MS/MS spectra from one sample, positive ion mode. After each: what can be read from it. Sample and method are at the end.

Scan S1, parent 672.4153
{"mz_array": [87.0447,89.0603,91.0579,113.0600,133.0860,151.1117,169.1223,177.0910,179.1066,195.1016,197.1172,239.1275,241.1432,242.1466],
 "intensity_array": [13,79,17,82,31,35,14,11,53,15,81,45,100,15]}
Tentative composition C31H62NO14+. RT 3.5 min.
Annotated peaks: m/z 87.0447 C4H7O2+; m/z 89.0603 C4H9O2+; m/z 113.0600 C6H9O2+; m/z 151.1117 C10H15O+; m/z 169.1223 C10H17O2+; m/z 177.0910 C11H13O2+; m/z 179.1066 C11H15O2+; m/z 195.1016 C11H15O3+; m/z 197.1172 C11H17O3+; m/z 239.1275 C13H19O4+; m/z 241.1432 C13H21O4+

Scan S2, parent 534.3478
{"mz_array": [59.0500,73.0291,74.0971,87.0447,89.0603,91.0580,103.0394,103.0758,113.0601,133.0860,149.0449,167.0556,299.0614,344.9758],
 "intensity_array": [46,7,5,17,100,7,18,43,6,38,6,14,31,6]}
Tentatively COCCOCCOCCOCCOCCOCCOCCOCCOCCOCCOCCO (C23H48O12, [M+NH4]+). Class: Organooxygen compounds. RT 3.5 min.
Ranked candidates for C23H48O12 [M+NH4]+: COCCOCCOCCOCCOCCOCCOCCOCCOCCOCCOCCO 69%; something else 31%
Annotated peaks: m/z 59.0500 C3H7O+; m/z 73.0291 C3H5O2+; m/z 87.0447 C4H7O2+; m/z 89.0603 C4H9O2+; m/z 103.0394 C4H7O3+; m/z 103.0758 C5H11O2+; m/z 113.0601 C6H9O2+; m/z 149.0449 C5H9O5+; m/z 167.0556 C5H11O6+

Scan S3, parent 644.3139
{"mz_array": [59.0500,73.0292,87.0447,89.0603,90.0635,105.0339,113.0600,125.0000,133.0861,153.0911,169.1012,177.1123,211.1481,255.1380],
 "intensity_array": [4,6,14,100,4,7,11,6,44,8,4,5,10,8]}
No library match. Formula: undetermined. Small ions: 89.0603 C4H9O2+, 87.0447 C4H7O2+, 73.0292 C3H5O2+. RT 3.5 min.

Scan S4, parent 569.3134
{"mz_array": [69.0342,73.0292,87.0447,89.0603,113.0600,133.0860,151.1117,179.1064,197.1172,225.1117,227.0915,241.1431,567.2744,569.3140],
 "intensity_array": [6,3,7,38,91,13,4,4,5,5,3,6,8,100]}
Likely dodecaethylene glycol, OCCOCCOCCOCCOCCOCCOCCOCCOCCOCCOCCOCCO (C24H50O13, [M+Na]+). Class: Organooxygen compounds. Another ion of the same compound would help confirm this. RT 3.5 min.
Annotated peaks: m/z 69.0342 C4H5O+; m/z 87.0447 C4H7O2+; m/z 89.0603 C4H9O2+; m/z 113.0600 C6H9O2+; m/z 569.3140 C24H50NaO13+ (precursor)

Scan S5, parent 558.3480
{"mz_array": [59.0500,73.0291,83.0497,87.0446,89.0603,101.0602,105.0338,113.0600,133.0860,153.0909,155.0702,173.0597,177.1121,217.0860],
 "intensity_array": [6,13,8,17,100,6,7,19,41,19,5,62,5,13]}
Tentative composition C25H52NO12+. Another ion of the same compound would help confirm this. RT 3.5 min.
Annotated peaks: m/z 59.0500 C3H7O+; m/z 73.0291 C3H5O2+; m/z 83.0497 C5H7O+; m/z 87.0446 C4H7O2+; m/z 89.0603 C4H9O2+; m/z 101.0602 C5H9O2+; m/z 105.0338 C7H5O+; m/z 113.0600 C6H9O2+; m/z 153.0909 C9H13O2+; m/z 155.0702 C8H11O3+; m/z 177.1121 C8H17O4+; m/z 217.0860 C13H13O3+

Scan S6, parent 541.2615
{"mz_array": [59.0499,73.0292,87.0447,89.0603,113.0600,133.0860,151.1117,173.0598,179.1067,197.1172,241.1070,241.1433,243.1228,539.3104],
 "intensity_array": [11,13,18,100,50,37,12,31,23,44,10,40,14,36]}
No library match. Ranked ion formulas (unconfirmed): C27H41O11+ (91% of fragment height). Small ions: 89.0603 C4H9O2+, 87.0447 C4H7O2+, 73.0292 C3H5O2+, 59.0499 C3H7O+. RT 3.5 min.

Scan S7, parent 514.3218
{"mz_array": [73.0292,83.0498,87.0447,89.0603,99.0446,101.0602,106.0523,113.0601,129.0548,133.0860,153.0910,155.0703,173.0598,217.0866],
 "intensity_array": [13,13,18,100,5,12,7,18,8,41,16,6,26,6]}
Tentative composition C23H48NO11+. Another ion of the same compound would help confirm this. RT 3.5 min.
Annotated peaks: m/z 73.0292 C3H5O2+; m/z 83.0498 C5H7O+; m/z 87.0447 C4H7O2+; m/z 89.0603 C4H9O2+; m/z 99.0446 C5H7O2+; m/z 101.0602 C5H9O2+; m/z 113.0601 C6H9O2+; m/z 129.0548 C6H9O3+; m/z 153.0910 C9H13O2+; m/z 155.0703 C8H11O3+; m/z 217.0866 C13H13O3+

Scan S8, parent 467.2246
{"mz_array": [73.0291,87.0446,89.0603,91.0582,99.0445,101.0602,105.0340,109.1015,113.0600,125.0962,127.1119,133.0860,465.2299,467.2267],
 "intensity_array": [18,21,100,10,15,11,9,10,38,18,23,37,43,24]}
Likely formula C19H40O10 ([M+K]+, ion C19H40KO10+). Class: Organooxygen compounds. Another ion of the same compound would help confirm this. RT 3.5 min.
Annotated peaks: m/z 73.0291 C3H5O2+; m/z 87.0446 C4H7O2+; m/z 89.0603 C4H9O2+; m/z 99.0445 C5H7O2+; m/z 101.0602 C5H9O2+; m/z 105.0340 C7H5O+; m/z 109.1015 C8H13+; m/z 113.0600 C6H9O2+; m/z 125.0962 C8H13O+; m/z 127.1119 C8H15O+; m/z 467.2267 C19H40KO10+ (precursor)

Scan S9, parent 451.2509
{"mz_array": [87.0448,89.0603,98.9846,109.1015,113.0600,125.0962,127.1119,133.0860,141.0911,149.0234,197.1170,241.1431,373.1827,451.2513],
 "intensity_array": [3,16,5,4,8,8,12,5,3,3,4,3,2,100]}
Likely formula C19H40O10 ([M+Na]+, ion C19H40NaO10+). Class: Organooxygen compounds. Another ion of the same compound would help confirm this. RT 3.5 min.
Annotated peaks: m/z 87.0448 C4H7O2+; m/z 89.0603 C4H9O2+; m/z 109.1015 C8H13+; m/z 113.0600 C6H9O2+; m/z 125.0962 C8H13O+; m/z 127.1119 C8H15O+; m/z 141.0911 C8H13O2+; m/z 451.2513 C19H40NaO10+ (precursor)

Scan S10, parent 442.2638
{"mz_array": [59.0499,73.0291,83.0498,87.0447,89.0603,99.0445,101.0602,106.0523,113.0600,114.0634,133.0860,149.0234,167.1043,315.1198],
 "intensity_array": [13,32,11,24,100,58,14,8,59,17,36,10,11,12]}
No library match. Formula: undetermined. Small ions: 89.0603 C4H9O2+, 87.0447 C4H7O2+, 73.0291 C3H5O2+, 59.0499 C3H7O+. RT 3.5 min.

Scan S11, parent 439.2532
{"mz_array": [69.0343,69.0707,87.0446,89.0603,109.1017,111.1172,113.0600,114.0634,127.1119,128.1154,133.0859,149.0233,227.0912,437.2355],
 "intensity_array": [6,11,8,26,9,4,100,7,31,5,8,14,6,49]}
Tentatively C=C(C)C(=O)OCCOCCOCCOCCOCCOCCOCCOCCO or a related isomer (C20H38O10, [M+H]+). RT 3.5 min.
Ranked candidates for C20H38O10 [M+H]+: C=C(C)C(=O)OCCOCCOCCOCCOCCOCCOCCOCCO 37%; something else 63%
Annotated peaks: m/z 69.0343 C4H5O+; m/z 69.0707 C5H9+; m/z 87.0446 C4H7O2+; m/z 89.0603 C4H9O2+; m/z 109.1017 C8H13+; m/z 113.0600 C6H9O2+; m/z 127.1119 C8H15O+; m/z 227.0912 C11H15O5+

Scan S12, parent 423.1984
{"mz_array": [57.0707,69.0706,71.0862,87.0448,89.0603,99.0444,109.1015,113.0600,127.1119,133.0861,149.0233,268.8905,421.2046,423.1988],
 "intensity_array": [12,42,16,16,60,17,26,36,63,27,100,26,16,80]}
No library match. Ranked ion formulas (unconfirmed): C22H31O8+ (87% of fragment height). Small ions: 89.0603 C4H9O2+, 87.0448 C4H7O2+, 71.0862 C5H11+, 69.0706 C5H9+, 57.0707 C4H9+. RT 3.6 min.

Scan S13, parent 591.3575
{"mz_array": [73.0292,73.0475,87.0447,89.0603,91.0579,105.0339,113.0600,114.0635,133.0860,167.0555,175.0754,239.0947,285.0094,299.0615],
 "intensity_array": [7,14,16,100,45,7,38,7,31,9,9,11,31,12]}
Tentative composition C26H55O14+. RT 3.6 min.
Ranked candidates for C26H54O14 [M+H]+: HO-PEG13-OH, OCCOCCOCCOCCOCCOCCOCCOCCOCCOCCOCCOCCOCCO 16%; something else 84%
Annotated peaks: m/z 73.0292 C3H5O2+; m/z 87.0447 C4H7O2+; m/z 89.0603 C4H9O2+; m/z 105.0339 C7H5O+; m/z 113.0600 C6H9O2+; m/z 167.0555 C5H11O6+; m/z 175.0754 C11H11O2+; m/z 239.0947 C12H15O5+

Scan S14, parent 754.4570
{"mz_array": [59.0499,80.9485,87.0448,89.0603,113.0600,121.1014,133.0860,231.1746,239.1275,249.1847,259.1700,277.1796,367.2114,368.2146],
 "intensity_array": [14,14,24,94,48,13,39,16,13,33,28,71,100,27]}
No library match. Ranked ion formulas (unconfirmed): C36H68NO15+ (93% of fragment height). Small ions: 89.0603 C4H9O2+, 87.0448 C4H7O2+, 59.0499 C3H7O+. RT 3.6 min.

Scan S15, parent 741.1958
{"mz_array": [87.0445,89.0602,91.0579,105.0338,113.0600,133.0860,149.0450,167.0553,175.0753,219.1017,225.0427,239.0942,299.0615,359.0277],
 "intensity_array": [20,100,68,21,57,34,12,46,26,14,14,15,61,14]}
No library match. Formula: undetermined. Small ions: 89.0602 C4H9O2+, 87.0445 C4H7O2+. RT 3.6 min.

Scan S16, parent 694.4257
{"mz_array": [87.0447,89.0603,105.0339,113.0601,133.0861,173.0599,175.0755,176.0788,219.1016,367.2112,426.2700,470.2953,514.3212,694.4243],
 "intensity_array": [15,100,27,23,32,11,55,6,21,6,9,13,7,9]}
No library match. Formula: undetermined. Small ions: 89.0603 C4H9O2+, 87.0447 C4H7O2+. RT 3.6 min.

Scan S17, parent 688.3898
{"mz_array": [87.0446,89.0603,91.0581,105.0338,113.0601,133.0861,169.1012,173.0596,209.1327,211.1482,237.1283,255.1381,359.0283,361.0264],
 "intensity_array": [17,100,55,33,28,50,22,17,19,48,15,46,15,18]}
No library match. Formula: undetermined. Small ions: 89.0603 C4H9O2+, 87.0446 C4H7O2+. RT 3.6 min.

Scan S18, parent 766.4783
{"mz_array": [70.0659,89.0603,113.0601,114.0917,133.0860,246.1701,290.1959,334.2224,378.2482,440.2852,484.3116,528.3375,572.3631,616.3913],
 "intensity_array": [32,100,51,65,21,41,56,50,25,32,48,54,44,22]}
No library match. Formula: undetermined. Small ions: 89.0603 C4H9O2+, 70.0659 C4H8N+. RT 3.6 min.

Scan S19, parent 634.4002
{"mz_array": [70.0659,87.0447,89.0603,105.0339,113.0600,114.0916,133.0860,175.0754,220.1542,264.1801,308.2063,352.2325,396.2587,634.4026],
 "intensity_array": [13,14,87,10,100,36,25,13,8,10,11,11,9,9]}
Tentative composition C28H60NO14+. RT 3.6 min.
Annotated peaks: m/z 70.0659 C4H8N+; m/z 87.0447 C4H7O2+; m/z 89.0603 C4H9O2+; m/z 105.0339 C7H5O+; m/z 113.0600 C6H9O2+; m/z 114.0916 C6H12NO+; m/z 175.0754 C11H11O2+; m/z 220.1542 C10H22NO4+; m/z 264.1801 C12H26NO5+; m/z 308.2063 C14H30NO6+; m/z 352.2325 C16H34NO7+; m/z 396.2587 C18H38NO8+; m/z 634.4026 C28H60NO14+ (precursor)

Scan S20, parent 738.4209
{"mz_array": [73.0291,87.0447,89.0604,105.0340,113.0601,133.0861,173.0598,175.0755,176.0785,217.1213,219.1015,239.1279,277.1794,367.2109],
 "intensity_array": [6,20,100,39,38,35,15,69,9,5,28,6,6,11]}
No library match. Ranked ion formulas (unconfirmed): C42H60NO10+ (89% of fragment height). Small ions: 89.0604 C4H9O2+, 87.0447 C4H7O2+, 73.0291 C3H5O2+. RT 3.6 min.

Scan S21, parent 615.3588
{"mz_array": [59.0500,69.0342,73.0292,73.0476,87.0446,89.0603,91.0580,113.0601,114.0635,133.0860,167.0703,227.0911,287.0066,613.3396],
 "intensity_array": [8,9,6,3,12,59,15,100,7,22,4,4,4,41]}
Tentative composition C28H55O14+. Another ion of the same compound would help confirm this. RT 3.6 min.
Annotated peaks: m/z 59.0500 C3H7O+; m/z 69.0342 C4H5O+; m/z 73.0292 C3H5O2+; m/z 87.0446 C4H7O2+; m/z 89.0603 C4H9O2+; m/z 113.0601 C6H9O2+

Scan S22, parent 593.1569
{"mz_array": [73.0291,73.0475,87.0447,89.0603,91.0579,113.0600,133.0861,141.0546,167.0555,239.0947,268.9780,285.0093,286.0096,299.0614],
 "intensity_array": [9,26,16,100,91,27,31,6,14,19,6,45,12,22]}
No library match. Formula: undetermined. Small ions: 89.0603 C4H9O2+, 87.0447 C4H7O2+, 73.0291 C3H5O2+. RT 3.6 min.

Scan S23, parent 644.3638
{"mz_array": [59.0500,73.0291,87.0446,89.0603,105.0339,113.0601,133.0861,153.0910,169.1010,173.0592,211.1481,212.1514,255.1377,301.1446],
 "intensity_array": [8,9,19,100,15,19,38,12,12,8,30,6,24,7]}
Tentative composition C28H50N7O10+. The call may need more than this one scan. RT 3.6 min.
Annotated peaks: m/z 59.0500 C3H7O+; m/z 73.0291 C3H5O2+; m/z 87.0446 C4H7O2+; m/z 89.0603 C4H9O2+; m/z 105.0339 C7H5O+; m/z 113.0601 C6H9O2+; m/z 153.0910 C9H13O2+; m/z 169.1010 C13H13+; m/z 211.1481 C16H19+

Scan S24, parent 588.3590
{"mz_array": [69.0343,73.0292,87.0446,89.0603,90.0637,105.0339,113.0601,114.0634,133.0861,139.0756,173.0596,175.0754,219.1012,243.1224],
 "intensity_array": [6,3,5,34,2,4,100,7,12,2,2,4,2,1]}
Likely formula C26H50O13 ([M+NH4]+, ion C26H54NO13+). RT 3.6 min.
Ranked candidates for C26H50O13 [M+NH4]+: C=C(C)C(=O)OCCOCCOCCOCCOCCOCCOCCOCCOCCOCCOCCO 60%; something else 40%
Annotated peaks: m/z 69.0343 C4H5O+; m/z 87.0446 C4H7O2+; m/z 89.0603 C4H9O2+; m/z 113.0601 C6H9O2+; m/z 175.0754 C11H11O2+

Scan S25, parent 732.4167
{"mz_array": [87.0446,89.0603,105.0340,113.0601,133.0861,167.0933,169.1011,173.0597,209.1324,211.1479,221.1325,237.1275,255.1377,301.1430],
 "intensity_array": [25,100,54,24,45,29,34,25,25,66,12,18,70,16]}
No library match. Ranked ion formulas (unconfirmed): C36H62NO14+ (97% of fragment height). Small ions: 89.0603 C4H9O2+, 87.0446 C4H7O2+. RT 3.7 min.

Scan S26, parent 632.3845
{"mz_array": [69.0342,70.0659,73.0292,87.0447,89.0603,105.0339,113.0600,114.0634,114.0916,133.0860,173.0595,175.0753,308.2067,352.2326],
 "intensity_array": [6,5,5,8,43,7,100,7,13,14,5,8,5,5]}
Likely formula C28H54O14 ([M+NH4]+, ion C28H58NO14+). RT 3.7 min.
Ranked candidates for C28H54O14 [M+NH4]+: C=C(C)C(=O)OCCOCCOCCOCCOCCOCCOCCOCCOCCOCCOCCOCCO 58%; something else 42%
Annotated peaks: m/z 69.0342 C4H5O+; m/z 73.0292 C3H5O2+; m/z 87.0447 C4H7O2+; m/z 89.0603 C4H9O2+; m/z 105.0339 C7H5O+; m/z 113.0600 C6H9O2+; m/z 175.0753 C11H11O2+; m/z 308.2067 C14H30NO6+; m/z 352.2326 C16H34NO7+

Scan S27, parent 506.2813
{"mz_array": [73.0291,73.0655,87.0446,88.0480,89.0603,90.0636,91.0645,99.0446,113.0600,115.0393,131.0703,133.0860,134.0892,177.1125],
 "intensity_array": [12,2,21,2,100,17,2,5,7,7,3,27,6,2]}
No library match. Formula: undetermined. Small ions: 89.0603 C4H9O2+, 87.0446 C4H7O2+, 73.0291 C3H5O2+. RT 3.7 min.

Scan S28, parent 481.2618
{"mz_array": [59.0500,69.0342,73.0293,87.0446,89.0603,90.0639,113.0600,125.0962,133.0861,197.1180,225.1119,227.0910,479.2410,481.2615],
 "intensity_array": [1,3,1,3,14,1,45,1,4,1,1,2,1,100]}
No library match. Ranked ion formulas (unconfirmed): C22H41O11+ (89% of fragment height); C29H37O6+ (93% of fragment height); C20H42NaO11+ (89% of fragment height). Small ions: 89.0603 C4H9O2+, 87.0446 C4H7O2+. RT 3.7 min.

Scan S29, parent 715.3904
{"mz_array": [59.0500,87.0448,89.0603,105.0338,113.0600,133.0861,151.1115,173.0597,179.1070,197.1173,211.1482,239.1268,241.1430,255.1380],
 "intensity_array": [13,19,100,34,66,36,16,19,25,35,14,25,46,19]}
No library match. Formula: undetermined. Small ions: 89.0603 C4H9O2+, 87.0448 C4H7O2+, 59.0500 C3H7O+. RT 3.7 min.

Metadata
Species: Theonella swinhoei
Mass spectrometer: Q Exactive
Study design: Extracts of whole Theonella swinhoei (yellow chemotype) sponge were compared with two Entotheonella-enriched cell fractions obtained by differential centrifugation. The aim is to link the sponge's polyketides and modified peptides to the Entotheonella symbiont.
Strain: yellow chemotype
Dataset: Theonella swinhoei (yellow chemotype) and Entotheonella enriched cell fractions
